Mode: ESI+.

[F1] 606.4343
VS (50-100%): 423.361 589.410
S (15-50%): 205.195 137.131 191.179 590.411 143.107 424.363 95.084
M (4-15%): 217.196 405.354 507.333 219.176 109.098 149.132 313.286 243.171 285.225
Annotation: Tentative composition C35H60NO7+. Observed at 11.7 min.
Fragment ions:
  137.131: C10H17+
  143.107: C8H15O2+
  191.179: C14H23+
  423.361: C30H47O+
  589.410: C35H57O7+

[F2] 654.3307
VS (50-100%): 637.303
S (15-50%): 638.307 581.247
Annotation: Tentative composition C33H54NO8P2+. This spectrum alone may not be enough to confirm it. Observed at 11.7 min.
Fragment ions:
  637.303: C33H51O8P2+
Possible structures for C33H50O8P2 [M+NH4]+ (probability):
  CC(C)(C)c1ccc(OP2(=O)OCC3(CO2)COP(=O)(Oc2ccc(C(C)(C)C)cc2C(C)(C)C)OC3)c(C(C)(C)C)c1, p=34%
  not listed, p=66%

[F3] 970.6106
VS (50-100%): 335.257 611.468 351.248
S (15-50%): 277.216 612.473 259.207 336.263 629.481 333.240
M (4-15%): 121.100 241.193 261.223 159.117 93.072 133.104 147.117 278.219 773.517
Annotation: Tentative composition C48H94NO14P2+. Observed at 11.7 min.
Fragment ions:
  159.117: C12H15+
  241.193: C18H25+
  277.216: C18H29O2+
  333.240: C21H33O3+
  335.257: C21H35O3+
  629.481: C36H71O4P2+

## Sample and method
Source given for the study: eudicotyledons
MS platform: Maxis II q-TOF
Preparation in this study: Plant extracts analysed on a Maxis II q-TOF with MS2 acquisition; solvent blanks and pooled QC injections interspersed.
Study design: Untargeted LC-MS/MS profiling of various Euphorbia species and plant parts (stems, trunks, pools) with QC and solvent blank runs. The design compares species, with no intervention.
Project: Various plant parts
Repository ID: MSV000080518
